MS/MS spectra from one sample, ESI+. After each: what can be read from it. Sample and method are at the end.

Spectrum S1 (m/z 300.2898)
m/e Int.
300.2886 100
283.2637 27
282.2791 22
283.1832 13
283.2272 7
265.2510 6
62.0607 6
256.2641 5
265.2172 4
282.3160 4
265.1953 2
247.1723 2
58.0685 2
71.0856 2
Composition C18H38NO2+; not identified further. This scan alone may not settle the call. RT = 2.3 min.
Fragment ions: m/z 300.2886 C18H38NO2+ (precursor); m/z 283.2637 C18H35O2+; m/z 282.2791 C18H36NO+; m/z 265.2510 C18H33O+; m/z 256.2641 C16H34NO+; m/z 71.0856 C5H11+; m/z 62.0607 C2H8NO+

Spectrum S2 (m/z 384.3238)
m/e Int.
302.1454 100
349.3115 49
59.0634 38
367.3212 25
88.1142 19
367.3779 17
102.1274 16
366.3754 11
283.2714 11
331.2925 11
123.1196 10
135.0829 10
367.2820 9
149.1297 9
By mass alone: 102.1274 C6H16N+. RT = 2.3 min

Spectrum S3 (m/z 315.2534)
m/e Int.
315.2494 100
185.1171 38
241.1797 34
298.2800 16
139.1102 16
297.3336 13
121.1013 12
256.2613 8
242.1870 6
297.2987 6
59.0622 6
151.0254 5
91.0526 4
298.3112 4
[M+H]+ of C18H34O4; a weak lead is Dibutyl sebacate, CCCCOC(=O)CCCCCCCCC(=O)OCCCC or something close to it. RT = 2.4 min.
Structure candidates for C18H34O4 [M+H]+, most likely first: Dibutyl sebacate, CCCCOC(=O)CCCCCCCCC(=O)OCCCC: 0.45; bis(2-methylpropyl) decanedioate, CC(C)COC(=O)CCCCCCCCC(=O)OCC(C)C: 0.03; something else: 0.52
Fragment ions: m/z 315.2494 C18H35O4+ (precursor); m/z 241.1797 C14H25O3+; m/z 185.1171 C10H17O3+; m/z 121.1013 C9H13+

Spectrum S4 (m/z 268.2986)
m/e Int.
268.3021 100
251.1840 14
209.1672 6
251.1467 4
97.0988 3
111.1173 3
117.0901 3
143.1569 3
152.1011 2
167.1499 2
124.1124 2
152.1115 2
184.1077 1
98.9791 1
By mass alone: 111.1173 C8H15+. RT = 2.4 min

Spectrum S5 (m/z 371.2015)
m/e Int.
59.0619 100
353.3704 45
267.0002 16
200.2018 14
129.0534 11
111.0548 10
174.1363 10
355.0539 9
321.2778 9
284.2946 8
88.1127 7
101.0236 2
By mass alone: 111.0548 C5H7N2O+, 88.1127 C5H14N+. RT = 2.4 min

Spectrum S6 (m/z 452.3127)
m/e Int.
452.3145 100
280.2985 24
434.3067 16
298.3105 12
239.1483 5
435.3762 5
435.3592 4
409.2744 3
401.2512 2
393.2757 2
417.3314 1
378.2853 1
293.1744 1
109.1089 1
Tentative composition C22H47NO6P+. This scan alone may not settle the call. RT = 2.4 min.
Fragment ions: m/z 452.3145 C22H47NO6P+ (precursor); m/z 393.2757 C20H42O5P+; m/z 298.3105 C19H40NO+; m/z 280.2985 C19H38N+

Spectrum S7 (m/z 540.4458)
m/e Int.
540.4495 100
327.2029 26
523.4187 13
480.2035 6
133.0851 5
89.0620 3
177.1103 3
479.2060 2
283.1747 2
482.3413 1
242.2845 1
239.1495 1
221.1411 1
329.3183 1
Likely formula C28H58O8 ([M+NH4]+, ion C28H62NO8+). RT = 2.4 min.
Structure candidates for C28H58O8 [M+NH4]+, most likely first: CCCCCCCCCCCCCCOCCOCCOCCOCCOCCOCCOCCO: 0.26; CCCCCCCCCCCCC(C)OCCOCCOCCOCCOCCOCCOCCO (in silico): 0.06; something else: 0.68
Fragment ions: m/z 540.4495 C28H62NO8+ (precursor); m/z 523.4187 C28H59O8+; m/z 327.2029 C14H31O8+; m/z 283.1747 C12H27O7+; m/z 242.2845 C16H36N+

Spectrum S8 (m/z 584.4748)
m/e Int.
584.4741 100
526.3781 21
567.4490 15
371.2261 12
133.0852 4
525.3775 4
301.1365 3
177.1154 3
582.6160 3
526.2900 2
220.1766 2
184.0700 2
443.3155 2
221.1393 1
Composition C30H66NO9+; not identified further. RT = 2.4 min

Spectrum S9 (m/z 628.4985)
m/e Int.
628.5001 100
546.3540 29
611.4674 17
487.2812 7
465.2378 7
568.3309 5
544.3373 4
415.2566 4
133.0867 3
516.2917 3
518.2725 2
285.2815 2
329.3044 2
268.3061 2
Tentative composition C32H70NO10+. This scan alone may not settle the call. RT = 2.4 min

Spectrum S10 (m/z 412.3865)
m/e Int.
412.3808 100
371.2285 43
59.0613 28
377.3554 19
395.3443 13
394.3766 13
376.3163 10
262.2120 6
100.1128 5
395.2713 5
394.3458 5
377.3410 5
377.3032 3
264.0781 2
By mass alone: 100.1128 C6H14N+, 59.0613 C2H7N2+. RT = 2.5 min

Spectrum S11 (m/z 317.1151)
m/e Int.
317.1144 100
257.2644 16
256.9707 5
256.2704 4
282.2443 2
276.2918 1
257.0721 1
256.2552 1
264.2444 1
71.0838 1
Tentative composition C16H22KO4+. This ion alone may not settle the call. RT = 2.5 min

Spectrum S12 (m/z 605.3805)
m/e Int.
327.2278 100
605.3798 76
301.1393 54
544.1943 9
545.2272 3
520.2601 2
Candidate ion formulas, none certain: C33H53N2O8+ (score 0.10, explains 63%). RT = 2.5 min

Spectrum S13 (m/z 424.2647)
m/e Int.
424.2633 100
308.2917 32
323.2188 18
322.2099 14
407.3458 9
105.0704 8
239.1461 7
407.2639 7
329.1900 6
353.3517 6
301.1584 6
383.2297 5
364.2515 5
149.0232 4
By mass alone: 105.0704 C8H9+. RT = 2.5 min

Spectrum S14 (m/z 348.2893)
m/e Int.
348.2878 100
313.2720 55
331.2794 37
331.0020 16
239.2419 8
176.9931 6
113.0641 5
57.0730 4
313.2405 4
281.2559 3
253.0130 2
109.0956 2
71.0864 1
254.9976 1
Tentative composition C20H39NNaO2+. This ion alone may not settle the call. RT = 2.6 min

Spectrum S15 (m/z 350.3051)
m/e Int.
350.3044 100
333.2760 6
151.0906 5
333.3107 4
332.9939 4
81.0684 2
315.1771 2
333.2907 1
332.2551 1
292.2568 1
Tentative composition C22H40NO2+. This scan alone may not settle the call. RT = 2.6 min

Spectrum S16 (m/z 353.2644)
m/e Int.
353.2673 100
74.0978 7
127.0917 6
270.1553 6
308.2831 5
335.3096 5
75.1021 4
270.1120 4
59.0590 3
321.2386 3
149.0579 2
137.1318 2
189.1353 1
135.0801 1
Tentative composition C19H38NaO4+. This ion alone may not settle the call. RT = 2.6 min

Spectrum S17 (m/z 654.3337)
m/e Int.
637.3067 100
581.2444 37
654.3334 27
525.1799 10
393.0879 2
Tentatively CC(C)(C)c1ccc(OP2(=O)OCC3(CO2)COP(=O)(Oc2ccc(C(C)(C)C)cc2C(C)(C)C)OC3)c(C(C)(C)C)c1 (C33H50O8P2, [M+NH4]+). RT = 2.6 min.
Structure candidates for C33H50O8P2 [M+NH4]+, most likely first: CC(C)(C)c1ccc(OP2(=O)OCC3(CO2)COP(=O)(Oc2ccc(C(C)(C)C)cc2C(C)(C)C)OC3)c(C(C)(C)C)c1: 0.63; something else: 0.37
Fragment ions: m/z 654.3334 C33H54NO8P2+ (precursor); m/z 637.3067 C33H51O8P2+; m/z 581.2444 C29H43O8P2+; m/z 525.1799 C25H35O8P2+

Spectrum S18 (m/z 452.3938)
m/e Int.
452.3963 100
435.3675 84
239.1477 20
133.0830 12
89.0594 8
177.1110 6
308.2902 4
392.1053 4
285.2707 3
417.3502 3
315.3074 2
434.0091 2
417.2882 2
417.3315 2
[M+NH4]+ of C24H50O6; a weak lead is CCCCCCCCCCCCCCOCCOCCOCCOCCOCCO or something close to it. This scan alone may not settle the call. RT = 2.6 min.
Structure candidates for C24H50O6 [M+NH4]+, most likely first: CCCCCCCCCCCCCCOCCOCCOCCOCCOCCO: 0.58; something else: 0.42
Fragment ions: m/z 452.3963 C24H54NO6+ (precursor); m/z 435.3675 C24H51O6+; m/z 239.1477 C10H23O6+

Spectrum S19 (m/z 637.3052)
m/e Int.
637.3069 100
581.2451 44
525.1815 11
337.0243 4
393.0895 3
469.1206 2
Tentative composition C33H51O8P2+. This ion alone may not settle the call. RT = 2.6 min.
Fragment ions: m/z 637.3069 C33H51O8P2+ (precursor); m/z 581.2451 C29H43O8P2+; m/z 525.1815 C25H35O8P2+

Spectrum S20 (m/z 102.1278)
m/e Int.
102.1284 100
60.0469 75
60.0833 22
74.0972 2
Tentative composition C6H16N+. RT = 2.6 min

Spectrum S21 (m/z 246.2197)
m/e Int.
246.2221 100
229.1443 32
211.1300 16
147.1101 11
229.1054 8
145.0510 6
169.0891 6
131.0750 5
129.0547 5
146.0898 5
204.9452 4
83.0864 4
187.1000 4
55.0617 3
By mass alone: 83.0864 C6H11+. RT = 2.7 min

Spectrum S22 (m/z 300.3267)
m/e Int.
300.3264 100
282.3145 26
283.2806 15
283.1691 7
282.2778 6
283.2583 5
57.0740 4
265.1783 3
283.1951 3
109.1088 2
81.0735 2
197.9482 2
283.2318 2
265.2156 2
Likely formula C19H41NO ([M+H]+, ion C19H42NO+). RT = 2.7 min

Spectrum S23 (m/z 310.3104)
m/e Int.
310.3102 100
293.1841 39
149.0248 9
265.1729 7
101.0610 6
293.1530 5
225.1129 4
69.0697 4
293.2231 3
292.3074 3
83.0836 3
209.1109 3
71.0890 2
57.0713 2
Tentative composition C20H40NO+. The call may need more than this one scan. RT = 2.7 min

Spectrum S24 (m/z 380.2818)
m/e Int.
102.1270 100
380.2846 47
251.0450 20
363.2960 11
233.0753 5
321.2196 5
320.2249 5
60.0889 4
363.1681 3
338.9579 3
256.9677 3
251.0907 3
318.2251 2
By mass alone: 102.1270 C6H16N+. Candidate ion formulas, none certain: C22H38NO4+ (score 0.09, explains 27%). RT = 2.7 min

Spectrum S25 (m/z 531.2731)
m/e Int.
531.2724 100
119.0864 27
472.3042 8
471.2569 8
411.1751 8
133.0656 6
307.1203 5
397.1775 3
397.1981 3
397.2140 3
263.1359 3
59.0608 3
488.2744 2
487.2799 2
By mass alone: 59.0608 C2H7N2+. RT = 2.7 min

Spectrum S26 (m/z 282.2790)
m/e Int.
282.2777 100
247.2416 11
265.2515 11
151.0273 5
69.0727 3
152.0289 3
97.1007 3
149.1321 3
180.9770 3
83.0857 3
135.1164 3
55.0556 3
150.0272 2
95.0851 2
Likely the lipid FA 18:1 amide (C18H35NO, [M+H]+). RT = 2.7 min.
Fragment ions: m/z 282.2777 C18H36NO+ (precursor); m/z 265.2515 C18H33O+; m/z 247.2416 C18H31+; m/z 149.1321 C11H17+; m/z 135.1164 C10H15+; m/z 97.1007 C7H13+; m/z 95.0851 C7H11+; m/z 83.0857 C6H11+

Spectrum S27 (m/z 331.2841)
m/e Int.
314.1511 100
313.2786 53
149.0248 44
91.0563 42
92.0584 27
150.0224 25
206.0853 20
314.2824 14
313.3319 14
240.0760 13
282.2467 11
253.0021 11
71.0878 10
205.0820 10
Tentative composition C19H39O4+. This scan alone may not settle the call. Some main peaks are unassigned, so the spectrum may be mixed. RT = 2.7 min

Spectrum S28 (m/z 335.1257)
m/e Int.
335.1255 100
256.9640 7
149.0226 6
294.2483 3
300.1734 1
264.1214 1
Tentative composition C19H20NaO4+. This scan alone may not settle the call. RT = 2.7 min

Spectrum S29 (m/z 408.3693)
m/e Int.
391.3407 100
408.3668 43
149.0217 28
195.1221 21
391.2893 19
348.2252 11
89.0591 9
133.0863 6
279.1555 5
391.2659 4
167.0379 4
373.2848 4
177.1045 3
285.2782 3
Likely formula C22H46O5 ([M+NH4]+, ion C22H50NO5+). This scan alone may not settle the call. RT = 2.7 min.
Structure candidates for C22H46O5 [M+NH4]+, most likely first: 2-[2-[2-(2-tetradecoxyethoxy)ethoxy]ethoxy]ethanol, CCCCCCCCCCCCCCOCCOCCOCCOCCO: 0.45; something else: 0.55
Fragment ions: m/z 408.3668 C22H50NO5+ (precursor); m/z 391.3407 C22H47O5+; m/z 195.1221 C8H19O5+

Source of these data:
Species: Mus musculus
Treatment: control diet
Strain: C57BL/6
Time: 16 weeks of age
Material: dorsal root ganglia
Title: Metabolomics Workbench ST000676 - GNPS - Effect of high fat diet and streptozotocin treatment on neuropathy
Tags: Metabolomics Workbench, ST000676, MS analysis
